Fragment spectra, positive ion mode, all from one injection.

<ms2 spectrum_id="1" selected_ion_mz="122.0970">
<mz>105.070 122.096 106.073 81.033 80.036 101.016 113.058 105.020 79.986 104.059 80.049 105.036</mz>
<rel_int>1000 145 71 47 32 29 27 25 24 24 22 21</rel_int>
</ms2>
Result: The ion is C8H12N+. Likely class: Benzene and substituted derivatives. A better scan would help confirm this. (p = 0.98). RT = 3.8 min.
Assigned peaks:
- 122.096 C8H12N+ (precursor)
- 105.070 C8H9+ (loss of NH3)

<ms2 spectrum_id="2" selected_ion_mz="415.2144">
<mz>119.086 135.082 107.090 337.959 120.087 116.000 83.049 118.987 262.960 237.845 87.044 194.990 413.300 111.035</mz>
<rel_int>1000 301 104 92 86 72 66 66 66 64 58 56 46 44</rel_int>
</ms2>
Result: Ion formula probably C24H31O6+. (p = 0.66). RT = 4.1 min.
Assigned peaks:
- 119.086 C9H11+
- 87.044 C4H7O2+
- 83.049 C5H7O+

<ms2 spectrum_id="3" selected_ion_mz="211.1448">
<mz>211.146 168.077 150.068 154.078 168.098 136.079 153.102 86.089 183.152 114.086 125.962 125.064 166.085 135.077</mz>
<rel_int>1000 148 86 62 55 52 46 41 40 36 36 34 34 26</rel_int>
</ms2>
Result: Ion formula probably C11H19N2O2+. A better scan would help confirm this. RT = 7.0 min

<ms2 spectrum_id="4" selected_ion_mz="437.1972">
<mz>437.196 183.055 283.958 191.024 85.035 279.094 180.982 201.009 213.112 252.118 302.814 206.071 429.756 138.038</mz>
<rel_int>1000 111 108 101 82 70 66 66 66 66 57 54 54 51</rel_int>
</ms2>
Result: Ion formula probably C24H30NaO6+. Another ion of the same compound would help confirm this. RT = 4.1 min

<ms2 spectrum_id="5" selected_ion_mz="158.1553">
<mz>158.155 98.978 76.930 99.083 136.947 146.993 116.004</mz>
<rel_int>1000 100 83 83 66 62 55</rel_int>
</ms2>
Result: Ion formula probably C9H20NO+. A better scan would help confirm this. RT = 3.4 min

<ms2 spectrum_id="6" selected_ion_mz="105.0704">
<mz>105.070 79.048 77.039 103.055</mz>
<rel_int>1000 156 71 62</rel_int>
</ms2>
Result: The ion is C8H9+. RT = 4.8 min

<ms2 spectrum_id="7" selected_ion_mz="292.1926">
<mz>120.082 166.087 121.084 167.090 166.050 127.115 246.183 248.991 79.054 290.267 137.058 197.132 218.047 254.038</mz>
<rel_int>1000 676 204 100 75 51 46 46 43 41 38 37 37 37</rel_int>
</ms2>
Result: [M+H]+ of C17H25NO3; a weak lead is Phe-C8:0, CCCCCCCC(=O)NC(Cc1ccccc1)C(=O)O or something close to it. Likely class: Carboxylic acids and derivatives. A better scan would help confirm this. (p = 0.54). RT = 3.9 min.
Candidates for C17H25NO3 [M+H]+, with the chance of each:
- Phe-C8:0, CCCCCCCC(=O)NC(Cc1ccccc1)C(=O)O: 28%
- none of these: 72%
Assigned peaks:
- 166.087 C9H12NO2+ (loss of C8H14O)
- 166.050 C8H8NO3+ (loss of C9H18)
- 120.082 C8H10N+ (loss of C9H16O3)
- 79.054 C6H7+

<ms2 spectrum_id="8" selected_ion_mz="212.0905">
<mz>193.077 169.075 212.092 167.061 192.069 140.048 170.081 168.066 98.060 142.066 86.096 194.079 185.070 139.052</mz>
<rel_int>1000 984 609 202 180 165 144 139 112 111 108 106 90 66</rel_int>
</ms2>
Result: The ion is C13H11N2O+. What was isolated is the M+1 isotope of that ion. RT = 3.4 min

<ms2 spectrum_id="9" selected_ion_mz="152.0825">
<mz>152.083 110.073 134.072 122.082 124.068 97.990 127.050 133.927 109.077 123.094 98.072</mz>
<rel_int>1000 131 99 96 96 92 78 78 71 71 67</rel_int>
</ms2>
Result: C7H10N3O+; most likely C7H9N3O as [M+H]+. No structure assigned. RT = 8.9 min

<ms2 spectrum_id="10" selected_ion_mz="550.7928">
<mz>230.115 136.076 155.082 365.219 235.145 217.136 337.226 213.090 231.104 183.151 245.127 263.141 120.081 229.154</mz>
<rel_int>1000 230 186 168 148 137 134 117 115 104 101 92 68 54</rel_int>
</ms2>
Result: Fragments with one fitting formula: 136.076 C8H10NO+, 120.081 C8H10N+. Formula: undetermined. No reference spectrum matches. RT = 2.8 min

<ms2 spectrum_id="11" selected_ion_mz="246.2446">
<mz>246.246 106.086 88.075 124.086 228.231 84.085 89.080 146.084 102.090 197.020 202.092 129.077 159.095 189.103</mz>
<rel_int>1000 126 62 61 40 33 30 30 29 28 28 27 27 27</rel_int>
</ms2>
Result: Formula: undetermined. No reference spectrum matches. RT = 3.1 min

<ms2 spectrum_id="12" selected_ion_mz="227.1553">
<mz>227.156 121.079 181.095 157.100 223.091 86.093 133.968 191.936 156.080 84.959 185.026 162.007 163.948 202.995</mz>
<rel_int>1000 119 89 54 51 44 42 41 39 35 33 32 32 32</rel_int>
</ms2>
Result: The ion is C15H19N2+. A better scan would help confirm this. RT = 4.0 min

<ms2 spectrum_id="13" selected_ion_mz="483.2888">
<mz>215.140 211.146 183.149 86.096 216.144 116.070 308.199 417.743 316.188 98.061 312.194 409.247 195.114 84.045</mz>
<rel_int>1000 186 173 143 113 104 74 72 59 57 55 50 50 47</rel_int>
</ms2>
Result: Fragments with one fitting formula: 116.070 C5H10NO2+, 98.061 C5H8NO+, 86.096 C5H12N+. Formula candidates: C25H43N2O5S+, score 0.11. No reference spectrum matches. RT = 2.7 min

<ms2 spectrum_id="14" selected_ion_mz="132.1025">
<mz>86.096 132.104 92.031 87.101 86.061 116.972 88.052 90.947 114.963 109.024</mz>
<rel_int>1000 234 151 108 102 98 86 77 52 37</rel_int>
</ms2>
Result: C6H14NO2+; most likely C6H13NO2 as [M+H]+. No structure assigned. Likely class: Carboxylic acids and derivatives. A better scan would help confirm this. (p = 0.93). RT = 5.9 min.
Candidates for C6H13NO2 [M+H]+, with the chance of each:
- Leucine, CC(C)CC(N)C(=O)O: 45%
- Isoleucine, CCC(C)C(N)C(=O)O: 6%
- none of these: 49%
Assigned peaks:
- 86.096 C5H12N+ (loss of CH2O2)
- 86.061 C4H8NO+ (loss of C2H6O)

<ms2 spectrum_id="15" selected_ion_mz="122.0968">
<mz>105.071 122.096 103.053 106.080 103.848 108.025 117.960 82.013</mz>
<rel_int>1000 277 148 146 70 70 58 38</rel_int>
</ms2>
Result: The ion is C8H12N+. Likely class: Benzene and substituted derivatives. A better scan would help confirm this. (p = 0.93). RT = 3.4 min.
Assigned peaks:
- 122.096 C8H12N+ (precursor)
- 105.071 C8H9+ (loss of NH3)

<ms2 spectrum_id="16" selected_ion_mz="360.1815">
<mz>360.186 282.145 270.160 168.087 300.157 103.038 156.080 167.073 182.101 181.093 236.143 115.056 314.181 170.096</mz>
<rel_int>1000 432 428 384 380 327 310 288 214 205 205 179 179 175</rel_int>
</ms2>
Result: Fragments with one fitting formula: 170.096 C12H12N+, 115.056 C9H7+, 103.038 C4H7O3+. Formula: undetermined. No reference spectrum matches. RT = 3.2 min

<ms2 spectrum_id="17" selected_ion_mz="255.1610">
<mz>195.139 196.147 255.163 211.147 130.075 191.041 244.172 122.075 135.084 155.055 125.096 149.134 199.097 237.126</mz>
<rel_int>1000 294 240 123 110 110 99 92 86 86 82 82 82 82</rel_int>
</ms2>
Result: C14H23O4+; most likely C14H22O4 as [M+H]+. No structure assigned. A better scan would help confirm this. (p = 0.71). RT = 3.5 min.
Assigned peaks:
- 199.097 C10H15O4+ (loss of C4H8)
- 195.139 C12H19O2+ (loss of C2H4O2)
- 149.134 C11H17+ (loss of C3H6O4)
- 125.096 C8H13O+ (loss of C6H10O3)

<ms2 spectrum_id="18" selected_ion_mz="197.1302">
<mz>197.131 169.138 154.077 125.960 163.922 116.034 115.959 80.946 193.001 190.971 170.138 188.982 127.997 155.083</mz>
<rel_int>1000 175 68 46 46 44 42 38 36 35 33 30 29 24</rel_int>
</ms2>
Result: Ion formula probably C10H17N2O2+. A better scan would help confirm this. RT = 4.7 min

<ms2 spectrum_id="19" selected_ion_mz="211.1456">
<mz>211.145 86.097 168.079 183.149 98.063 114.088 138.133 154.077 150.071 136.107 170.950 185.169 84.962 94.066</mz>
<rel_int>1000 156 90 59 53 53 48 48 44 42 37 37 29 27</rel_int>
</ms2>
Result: [M+H]+ of C11H18N2O2; a weak lead is Cyclo(proline-leucine), CC(C)CC1NC(=O)C2CCCN2C1=O or something close to it. RT = 6.5 min

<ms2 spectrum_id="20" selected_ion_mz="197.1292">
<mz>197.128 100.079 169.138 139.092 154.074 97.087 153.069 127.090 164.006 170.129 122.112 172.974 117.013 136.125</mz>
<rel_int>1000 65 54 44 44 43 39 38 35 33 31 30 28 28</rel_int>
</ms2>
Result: C10H17N2O2+; most likely C10H16N2O2 as [M+H]+. No structure assigned. RT = 3.4 min

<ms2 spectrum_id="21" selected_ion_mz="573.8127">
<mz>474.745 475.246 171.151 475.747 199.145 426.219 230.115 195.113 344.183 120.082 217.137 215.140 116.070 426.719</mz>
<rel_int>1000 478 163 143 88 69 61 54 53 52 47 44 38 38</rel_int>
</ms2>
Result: Fragments with one fitting formula: 171.151 C9H19N2O+, 120.082 C8H10N+. Formula: undetermined. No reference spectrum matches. RT = 2.8 min

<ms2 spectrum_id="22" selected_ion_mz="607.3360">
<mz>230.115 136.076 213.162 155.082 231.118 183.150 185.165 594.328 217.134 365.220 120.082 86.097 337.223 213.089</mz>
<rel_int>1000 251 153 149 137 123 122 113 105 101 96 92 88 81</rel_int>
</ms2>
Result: Fragments with one fitting formula: 120.082 C8H10N+, 86.097 C5H12N+. Formula: undetermined. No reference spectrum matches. RT = 2.8 min

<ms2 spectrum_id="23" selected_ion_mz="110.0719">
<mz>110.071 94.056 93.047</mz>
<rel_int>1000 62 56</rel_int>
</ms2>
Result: Ion formula probably C5H8N3+. A better scan would help confirm this. RT = 8.1 min

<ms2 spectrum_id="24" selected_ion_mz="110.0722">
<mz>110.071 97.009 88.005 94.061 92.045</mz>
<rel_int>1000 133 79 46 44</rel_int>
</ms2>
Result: Ion formula probably C5H8N3+. A better scan would help confirm this. RT = 8.8 min

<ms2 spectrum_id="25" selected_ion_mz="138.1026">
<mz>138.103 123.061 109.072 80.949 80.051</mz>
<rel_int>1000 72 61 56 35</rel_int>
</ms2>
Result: C7H12N3+; most likely C7H11N3 as [M+H]+. No structure assigned. RT = 8.4 min

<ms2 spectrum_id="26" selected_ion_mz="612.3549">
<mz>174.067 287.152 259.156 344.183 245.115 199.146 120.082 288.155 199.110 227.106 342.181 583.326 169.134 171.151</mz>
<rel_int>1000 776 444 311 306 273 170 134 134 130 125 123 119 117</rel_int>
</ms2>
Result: Fragments with one fitting formula: 120.082 C8H10N+. Formula: undetermined. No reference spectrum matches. RT = 2.9 min

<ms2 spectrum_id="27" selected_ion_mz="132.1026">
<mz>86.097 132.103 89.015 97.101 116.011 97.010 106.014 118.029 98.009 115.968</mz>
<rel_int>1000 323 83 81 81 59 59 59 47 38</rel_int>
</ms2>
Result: C6H14NO2+; most likely C6H13NO2 as [M+H]+. No structure assigned. Likely class: Carboxylic acids and derivatives. A better scan would help confirm this. (p = 0.93). RT = 6.4 min.
Candidates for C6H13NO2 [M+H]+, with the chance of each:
- Leucine, CC(C)CC(N)C(=O)O: 47%
- Isoleucine, CCC(C)C(N)C(=O)O: 6%
- none of these: 47%
Assigned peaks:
- 132.103 C6H14NO2+ (precursor)
- 86.097 C5H12N+ (loss of CH2O2)

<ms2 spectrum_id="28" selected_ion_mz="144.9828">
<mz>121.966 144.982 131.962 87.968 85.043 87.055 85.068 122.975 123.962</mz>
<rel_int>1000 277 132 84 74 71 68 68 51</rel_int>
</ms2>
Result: Likely inorganic or metal-containing ion. (p = 0.80). RT = 8.5 min

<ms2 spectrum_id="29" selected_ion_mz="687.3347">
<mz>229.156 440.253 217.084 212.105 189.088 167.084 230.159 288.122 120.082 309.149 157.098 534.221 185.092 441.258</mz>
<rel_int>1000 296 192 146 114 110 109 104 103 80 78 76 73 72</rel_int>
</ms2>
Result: Fragments with one fitting formula: 120.082 C8H10N+. Formula: undetermined. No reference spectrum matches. RT = 2.7 min

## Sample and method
Species: Escherichia coli
Instrument: maXis 4G
Preparation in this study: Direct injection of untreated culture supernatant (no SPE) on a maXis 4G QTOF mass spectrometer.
Run details: method: direct injection, maXis 4G; material: culture supernatant; setting: American Gut bloom isolates; extract: untreated, no SPE
Dataset: AMG Bloom Attack untreated supernatant
